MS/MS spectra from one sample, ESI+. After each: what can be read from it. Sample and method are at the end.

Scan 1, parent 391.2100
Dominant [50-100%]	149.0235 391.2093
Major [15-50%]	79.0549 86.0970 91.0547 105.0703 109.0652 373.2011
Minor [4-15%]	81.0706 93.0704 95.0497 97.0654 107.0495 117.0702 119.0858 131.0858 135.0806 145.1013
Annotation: Losses from the precursor: H2O to 373.2011. Low-mass fragments fit 135.0806 C9H11O+, 119.0858 C9H11+, 117.0702 C9H9+, 109.0652 C7H9O+, 107.0495 C7H7O+, 105.0703 C8H9+, 97.0654 C6H9O+, 95.0497 C6H7O+, 93.0704 C7H9+, 91.0547 C7H7+, 86.0970 C5H12N+. Often a marker: 91.0547 (benzyl or tropylium), 86.0970 (leucine or isoleucine immonium); isomers are possible. It comes off at 5.6 min.

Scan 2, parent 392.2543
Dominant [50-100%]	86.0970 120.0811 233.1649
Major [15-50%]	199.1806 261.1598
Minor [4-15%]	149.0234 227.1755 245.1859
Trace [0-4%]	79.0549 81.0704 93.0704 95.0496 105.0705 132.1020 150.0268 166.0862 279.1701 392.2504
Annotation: [M+H]+ of C21H33N3O4; a weak lead is Phe-Leu-Ile, CCC(C)C(NC(=O)C(CC(C)C)NC(=O)C(N)Cc1ccccc1)C(=O)O or something close to it. Likely class: Polypeptides. It comes off at 5.6 min.
Annotated peaks: 392.2504: C21H34N3O4+ precursor; 261.1598: C15H21N2O2+ (loss of C6H13NO2); 245.1859: C12H25N2O3+ (loss of C9H9NO); 233.1649: C14H21N2O+ (loss of C7H13NO3); 227.1755: C12H23N2O2+ (loss of C9H11NO2); 199.1806: C11H23N2O+ (loss of C10H11NO3); 149.0234: C8H5O3+; 120.0811: C8H10N+; 86.0970: C5H12N+

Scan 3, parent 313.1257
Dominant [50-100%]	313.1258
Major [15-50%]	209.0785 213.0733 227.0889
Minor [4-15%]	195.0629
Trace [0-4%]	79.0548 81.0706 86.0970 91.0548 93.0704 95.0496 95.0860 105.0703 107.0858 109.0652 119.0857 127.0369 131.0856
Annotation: Low-mass fragments fit 119.0857 C9H11+, 109.0652 C7H9O+, 107.0858 C8H11+, 105.0703 C8H9+, 95.0860 C7H11+, 95.0496 C6H7O+, 93.0704 C7H9+, 91.0548 C7H7+, 86.0970 C5H12N+, 79.0548 C6H7+. Often a marker: 91.0548 (benzyl or tropylium); isomers are possible. It comes off at 5.7 min.

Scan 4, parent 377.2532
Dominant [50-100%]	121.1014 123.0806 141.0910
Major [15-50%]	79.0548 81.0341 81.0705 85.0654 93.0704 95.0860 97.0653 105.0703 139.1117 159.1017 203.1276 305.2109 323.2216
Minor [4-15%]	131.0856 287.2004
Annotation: Likely formula C19H36O7 ([M+H]+, ion C19H37O7+). It comes off at 5.7 min.
Annotated peaks: 323.2216: C19H31O4+ (loss of 3 H2O); 305.2109: C19H29O3+ (loss of H8O4); 287.2004: C19H27O2+ (loss of H10O5); 203.1276: C10H19O4+ (loss of C9H18O3); 159.1017: C8H15O3+; 141.0910: C8H13O2+; 139.1117: C9H15O+; 105.0703: C8H9+; 97.0653: C6H9O+; 95.0860: C7H11+; 93.0704: C7H9+; 85.0654: C5H9O+; 81.0705: C6H9+; 81.0341: C5H5O+; 79.0548: C6H7+

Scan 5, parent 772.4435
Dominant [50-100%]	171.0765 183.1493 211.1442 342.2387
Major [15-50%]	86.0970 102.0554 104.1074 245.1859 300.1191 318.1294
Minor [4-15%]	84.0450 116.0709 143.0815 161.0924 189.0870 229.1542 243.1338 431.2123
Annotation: Low-mass fragments fit 171.0765 C7H11N2O3+, 161.0924 C6H13N2O3+, 143.0815 C6H11N2O2+, 116.0709 C5H10NO2+, 104.1074 C5H14NO+, 102.0554 C4H8NO2+, 86.0970 C5H12N+, 84.0450 C4H6NO+. Often a marker: 104.1074 (choline), 86.0970 (leucine or isoleucine immonium); isomers are possible. It comes off at 5.8 min.

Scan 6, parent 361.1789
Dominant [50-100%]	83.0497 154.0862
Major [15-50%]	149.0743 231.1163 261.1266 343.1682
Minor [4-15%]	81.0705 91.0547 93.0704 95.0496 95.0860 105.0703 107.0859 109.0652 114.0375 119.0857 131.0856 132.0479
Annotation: [M+H]+ of C16H28N2O5S; a weak lead is CC(C)=CC(=O)SCCNC(=O)CCNC(=O)C(O)C(C)(C)CO or something close to it. It comes off at 5.9 min.
Annotated peaks: 343.1682: C16H27N2O4S+ (loss of H2O); 261.1266: C11H21N2O3S+ (loss of C5H8O2); 231.1163: C10H19N2O2S+ (loss of C6H10O3); 154.0862: C8H12NO2+; 149.0743: C5H13N2OS+; 132.0479: C5H10NOS+; 119.0857: C9H11+; 114.0375: C5H8NS+; 109.0652: C7H9O+; 107.0859: C8H11+; 105.0703: C8H9+; 95.0860: C7H11+; 95.0496: C6H7O+; 93.0704: C7H9+; 91.0547: C7H7+; 83.0497: C5H7O+; 81.0705: C6H9+
Possible structures for C16H28N2O5S [M+H]+ (probability): CC(C)=CC(=O)SCCNC(=O)CCNC(=O)C(O)C(C)(C)CO (0.10); none of these (0.90)

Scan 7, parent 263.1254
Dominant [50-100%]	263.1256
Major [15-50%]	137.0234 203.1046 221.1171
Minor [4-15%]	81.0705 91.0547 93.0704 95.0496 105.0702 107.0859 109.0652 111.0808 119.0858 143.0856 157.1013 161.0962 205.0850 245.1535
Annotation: Losses from the precursor: C2H4O2 to 203.1046. Low-mass fragments fit 119.0858 C9H11+, 111.0808 C7H11O+, 109.0652 C7H9O+, 107.0859 C8H11+, 105.0702 C8H9+, 95.0496 C6H7O+, 93.0704 C7H9+, 91.0547 C7H7+, 81.0705 C6H9+. Often a marker: 91.0547 (benzyl or tropylium); isomers are possible. Formula candidates: C13H20NaO4+ 0.23. It comes off at 6.0 min.

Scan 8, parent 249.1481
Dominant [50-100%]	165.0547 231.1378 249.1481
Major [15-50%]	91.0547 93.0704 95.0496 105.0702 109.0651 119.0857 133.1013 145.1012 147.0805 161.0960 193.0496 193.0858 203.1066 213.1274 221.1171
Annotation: Likely formula C15H20O3 ([M+H]+, ion C15H21O3+). It comes off at 6.0 min.
Annotated peaks: 249.1481: C15H21O3+ precursor; 231.1378: C15H19O2+ (loss of H2O); 221.1171: C13H17O3+ (loss of C2H4); 213.1274: C15H17O+ (loss of 2 H2O); 203.1066: C13H15O2+ (loss of C2H6O); 193.0858: C11H13O3+ (loss of C4H8); 165.0547: C9H9O3+ (loss of C6H12); 161.0960: C11H13O+ (loss of C4H8O2); 147.0805: C10H11O+ (loss of C5H10O2); 119.0857: C9H11+ (loss of C6H10O3); 109.0651: C7H9O+ (loss of C8H12O2); 105.0702: C8H9+ (loss of C7H12O3); 95.0496: C6H7O+ (loss of C9H14O2); 93.0704: C7H9+ (loss of C8H12O3); 91.0547: C7H7+ (loss of C8H14O3)
Possible structures for C15H20O3 [M+H]+ (probability): Atractylenolide III, C=C1CCCC2(C)CC3(O)OC(=O)C(C)=C3CC12 (0.14); Tamaulipin A, C=C1C(=O)OC2C=C(C)CC(O)C=C(C)CCC12 (0.04); parthenolide, C=C1C(=O)OC2C1CCC(C)=CCCC1(C)OC21 (0.04); artemorin, C=C1CCC2C(=C)C(=O)OC2C=C(C)CCC1O (0.03); none of these (0.75)

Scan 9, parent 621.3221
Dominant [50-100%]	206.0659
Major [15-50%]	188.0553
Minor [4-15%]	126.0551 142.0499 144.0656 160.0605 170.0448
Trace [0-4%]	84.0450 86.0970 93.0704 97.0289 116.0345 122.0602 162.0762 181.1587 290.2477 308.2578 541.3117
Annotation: Low-mass fragments fit 160.0605 C6H10NO4+, 144.0656 C6H10NO3+, 126.0551 C6H8NO2+. It comes off at 6.0 min.

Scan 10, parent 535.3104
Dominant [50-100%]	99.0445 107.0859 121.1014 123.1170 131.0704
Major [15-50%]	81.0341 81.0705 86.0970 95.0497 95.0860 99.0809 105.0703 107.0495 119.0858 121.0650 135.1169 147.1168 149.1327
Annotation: Low-mass fragments fit 149.1327 C11H17+, 147.1168 C11H15+, 135.1169 C10H15+, 131.0704 C6H11O3+, 123.1170 C9H15+, 121.0650 C8H9O+, 119.0858 C9H11+, 107.0859 C8H11+, 107.0495 C7H7O+, 105.0703 C8H9+, 99.0809 C6H11O+, 99.0445 C5H7O2+, 95.0860 C7H11+, 95.0497 C6H7O+, 86.0970 C5H12N+, 81.0705 C6H9+, 81.0341 C5H5O+. Often a marker: 86.0970 (leucine or isoleucine immonium); isomers are possible. It comes off at 6.1 min.

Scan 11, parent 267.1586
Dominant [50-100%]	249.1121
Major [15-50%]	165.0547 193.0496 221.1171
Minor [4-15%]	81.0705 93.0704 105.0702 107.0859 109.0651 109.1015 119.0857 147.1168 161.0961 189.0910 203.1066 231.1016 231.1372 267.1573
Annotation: The ion is C15H23O4+. Some main peaks are unassigned, so the spectrum may be mixed. It comes off at 6.1 min.

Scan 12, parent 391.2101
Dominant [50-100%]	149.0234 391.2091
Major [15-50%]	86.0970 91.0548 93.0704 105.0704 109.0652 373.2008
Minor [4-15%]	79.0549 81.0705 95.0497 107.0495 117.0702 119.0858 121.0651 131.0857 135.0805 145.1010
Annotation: Losses from the precursor: H2O to 373.2008. Low-mass fragments fit 135.0805 C9H11O+, 121.0651 C8H9O+, 119.0858 C9H11+, 117.0702 C9H9+, 109.0652 C7H9O+, 107.0495 C7H7O+, 105.0704 C8H9+, 95.0497 C6H7O+, 93.0704 C7H9+, 91.0548 C7H7+, 86.0970 C5H12N+, 81.0705 C6H9+. Often a marker: 91.0548 (benzyl or tropylium), 86.0970 (leucine or isoleucine immonium); isomers are possible. It comes off at 6.1 min.

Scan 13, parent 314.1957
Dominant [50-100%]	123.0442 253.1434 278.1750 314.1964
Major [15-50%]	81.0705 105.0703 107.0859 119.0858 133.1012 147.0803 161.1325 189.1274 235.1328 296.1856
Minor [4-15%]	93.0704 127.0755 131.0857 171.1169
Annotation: Tentative composition C16H28NO5+. It comes off at 6.2 min.
Annotated peaks: 314.1964: C16H28NO5+ precursor; 296.1856: C16H26NO4+ (loss of H2O); 278.1750: C16H24NO3+ (loss of 2 H2O); 253.1434: C14H21O4+ (loss of C2H7NO); 235.1328: C14H19O3+ (loss of C2H9NO2); 189.1274: C13H17O+ (loss of C3H11NO4); 171.1169: C13H15+ (loss of C3H13NO5); 161.1325: C12H17+ (loss of C4H11NO5); 147.0803: C10H11O+ (loss of C6H17NO4); 127.0755: C7H11O2+ (loss of C9H17NO3); 123.0442: C7H7O2+ (loss of C9H21NO3); 119.0858: C9H11+ (loss of C7H17NO5); 107.0859: C8H11+; 105.0703: C8H9+; 93.0704: C7H9+; 81.0705: C6H9+

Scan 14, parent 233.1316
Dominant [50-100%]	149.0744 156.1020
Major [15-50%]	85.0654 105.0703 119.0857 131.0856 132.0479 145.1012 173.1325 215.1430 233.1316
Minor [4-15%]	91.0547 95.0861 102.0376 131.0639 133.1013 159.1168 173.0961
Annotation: Tentative composition C18H17+. This spectrum alone may not be enough to confirm it. It comes off at 6.2 min.

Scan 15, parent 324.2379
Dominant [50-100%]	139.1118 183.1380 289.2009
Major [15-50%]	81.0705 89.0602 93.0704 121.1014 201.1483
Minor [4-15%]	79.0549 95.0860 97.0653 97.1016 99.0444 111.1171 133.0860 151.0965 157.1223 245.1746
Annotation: Likely formula C15H30O6 ([M+NH4]+, ion C15H34NO6+). Likely class: Fatty Acyls. It comes off at 6.4 min.
Annotated peaks: 289.2009: C15H29O5+ (loss of H2O + NH3); 245.1746: C13H25O4+ (loss of C2H9NO2); 157.1223: C9H17O2+ (loss of C6H17NO4); 151.0965: C6H15O4+ (loss of C9H19NO2); 139.1118: C9H15O+ (loss of C6H19NO5); 111.1171: C8H15+; 99.0444: C5H7O2+; 97.1016: C7H13+; 97.0653: C6H9O+; 95.0860: C7H11+; 93.0704: C7H9+; 89.0602: C4H9O2+; 81.0705: C6H9+; 79.0549: C6H7+
Possible structures for C15H30O6 [M+NH4]+ (probability): O=C(CCCCCCCCO)OCCOCCOCCO (in silico) (0.07); O=C(O)CCCCCCCCOCCOCCOCCO (in silico) (0.03); none of these (0.90)

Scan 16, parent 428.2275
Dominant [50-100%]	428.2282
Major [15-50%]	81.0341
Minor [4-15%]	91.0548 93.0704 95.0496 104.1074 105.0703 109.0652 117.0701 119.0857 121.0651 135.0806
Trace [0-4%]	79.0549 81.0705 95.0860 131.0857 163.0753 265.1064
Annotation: Tentative composition C21H34NO8+. This spectrum alone may not be enough to confirm it. It comes off at 6.4 min.
Annotated peaks: 428.2282: C21H34NO8+ precursor; 163.0753: C10H11O2+; 135.0806: C9H11O+; 121.0651: C8H9O+; 119.0857: C9H11+; 117.0701: C9H9+; 109.0652: C7H9O+; 105.0703: C8H9+; 95.0860: C7H11+; 95.0496: C6H7O+; 93.0704: C7H9+; 91.0548: C7H7+; 81.0705: C6H9+; 81.0341: C5H5O+; 79.0549: C6H7+

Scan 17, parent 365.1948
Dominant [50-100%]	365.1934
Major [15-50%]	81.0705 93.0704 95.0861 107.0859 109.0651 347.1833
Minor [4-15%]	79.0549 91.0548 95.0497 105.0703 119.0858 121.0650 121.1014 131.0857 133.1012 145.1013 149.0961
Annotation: Low-mass fragments fit 149.0961 C10H13O+, 121.0650 C8H9O+, 119.0858 C9H11+, 109.0651 C7H9O+, 107.0859 C8H11+, 105.0703 C8H9+, 95.0861 C7H11+, 95.0497 C6H7O+, 93.0704 C7H9+, 91.0548 C7H7+, 81.0705 C6H9+, 79.0549 C6H7+. Often a marker: 91.0548 (benzyl or tropylium); isomers are possible. It comes off at 6.5 min.

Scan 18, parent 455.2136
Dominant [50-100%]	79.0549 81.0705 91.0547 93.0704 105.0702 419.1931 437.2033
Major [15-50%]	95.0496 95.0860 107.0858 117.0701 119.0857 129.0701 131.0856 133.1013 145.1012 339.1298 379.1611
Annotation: Losses from the precursor: H2O to 437.2033, 2 H2O to 419.1931. Formula candidates: C20H31N4O8+ 0.64. Top candidate: [M+H]+ of C20H30N4O8. Assuming C20H31N4O8+: peaks explained: 437.2033 C20H29N4O7+, 419.1931 C20H27N4O6+, 379.1611 C17H23N4O6+, 339.1298 C14H19N4O6+, 129.0701 C10H9+, 119.0857 C9H11+, 117.0701 C9H9+, 107.0858 C8H11+, 105.0702 C8H9+, 95.0860 C7H11+, 95.0496 C6H7O+, 93.0704 C7H9+, 91.0547 C7H7+, 81.0705 C6H9+, 79.0549 C6H7+. It comes off at 6.6 min.

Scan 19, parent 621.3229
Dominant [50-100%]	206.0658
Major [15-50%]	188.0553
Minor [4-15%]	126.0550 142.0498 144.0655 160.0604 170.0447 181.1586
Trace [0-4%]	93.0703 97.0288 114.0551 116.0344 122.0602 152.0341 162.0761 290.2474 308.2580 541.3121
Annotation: Low-mass fragments fit 144.0655 C6H10NO3+, 126.0550 C6H8NO2+. It comes off at 6.6 min.

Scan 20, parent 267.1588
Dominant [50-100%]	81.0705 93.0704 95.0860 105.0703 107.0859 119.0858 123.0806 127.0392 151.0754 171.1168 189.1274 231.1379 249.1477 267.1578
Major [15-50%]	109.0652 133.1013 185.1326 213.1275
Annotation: Losses from the precursor: H2O to 249.1477, 2 H2O to 231.1379, 3 H2O to 213.1275. Low-mass fragments fit 127.0392 C6H7O3+, 119.0858 C9H11+, 109.0652 C7H9O+, 107.0859 C8H11+, 105.0703 C8H9+, 95.0860 C7H11+, 93.0704 C7H9+, 81.0705 C6H9+. It comes off at 6.8 min.

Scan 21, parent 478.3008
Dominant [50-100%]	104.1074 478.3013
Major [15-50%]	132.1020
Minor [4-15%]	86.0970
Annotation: Low-mass fragments fit 132.1020 C6H14NO2+, 104.1074 C5H14NO+. Often a marker: 104.1074 (choline); isomers are possible. Formula candidates: C23H44NO9+ 0.88. It comes off at 6.8 min.

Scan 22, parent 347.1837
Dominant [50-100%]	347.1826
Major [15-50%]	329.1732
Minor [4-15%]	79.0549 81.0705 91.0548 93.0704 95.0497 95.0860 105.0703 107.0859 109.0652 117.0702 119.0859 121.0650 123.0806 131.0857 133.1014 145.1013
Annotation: Losses from the precursor: H2O to 329.1732. Low-mass fragments fit 121.0650 C8H9O+, 119.0859 C9H11+, 117.0702 C9H9+, 109.0652 C7H9O+, 107.0859 C8H11+, 105.0703 C8H9+, 95.0860 C7H11+, 95.0497 C6H7O+, 93.0704 C7H9+, 91.0548 C7H7+, 81.0705 C6H9+. Often a marker: 91.0548 (benzyl or tropylium); isomers are possible. Formula candidates: C18H28NaO5+ 0.08. It comes off at 7.0 min.

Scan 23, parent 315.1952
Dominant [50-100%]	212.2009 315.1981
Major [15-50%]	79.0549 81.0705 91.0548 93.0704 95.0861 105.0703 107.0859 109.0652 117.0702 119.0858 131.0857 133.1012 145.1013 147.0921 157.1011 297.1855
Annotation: Losses from the precursor: H2O to 297.1855. Low-mass fragments fit 157.1011 C12H13+, 119.0858 C9H11+, 117.0702 C9H9+, 109.0652 C7H9O+, 107.0859 C8H11+, 105.0703 C8H9+, 95.0861 C7H11+, 93.0704 C7H9+, 91.0548 C7H7+, 81.0705 C6H9+, 79.0549 C6H7+. Often a marker: 91.0548 (benzyl or tropylium); isomers are possible. It comes off at 7.0 min.

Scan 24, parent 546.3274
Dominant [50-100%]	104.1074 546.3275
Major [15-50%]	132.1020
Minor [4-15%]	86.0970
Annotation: Low-mass fragments fit 132.1020 C6H14NO2+, 104.1074 C5H14NO+, 86.0970 C5H12N+. Often a marker: 104.1074 (choline); isomers are possible. Formula candidates: C27H48NO10+ 0.80; C28H52NO5S2+ 0.09. It comes off at 7.0 min.

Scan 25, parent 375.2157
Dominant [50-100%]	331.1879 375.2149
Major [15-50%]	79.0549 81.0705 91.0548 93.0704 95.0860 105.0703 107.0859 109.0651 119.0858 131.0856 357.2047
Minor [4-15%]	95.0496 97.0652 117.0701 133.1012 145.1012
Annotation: Likely formula C22H30O5 ([M+H]+, ion C22H31O5+). It comes off at 7.0 min.
Annotated peaks: 375.2149: C22H31O5+ precursor; 119.0858: C9H11+; 117.0701: C9H9+; 109.0651: C7H9O+; 107.0859: C8H11+; 105.0703: C8H9+; 97.0652: C6H9O+; 95.0860: C7H11+; 95.0496: C6H7O+; 93.0704: C7H9+; 91.0548: C7H7+; 81.0705: C6H9+; 79.0549: C6H7+

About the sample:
Source given for the study: environmental samples
Mass spectrometer: Q Exactive
This injection: method: positive mode; setting: sea foam; material: seawater dissolved organic matter; extract: PPL solid-phase extraction
Dataset: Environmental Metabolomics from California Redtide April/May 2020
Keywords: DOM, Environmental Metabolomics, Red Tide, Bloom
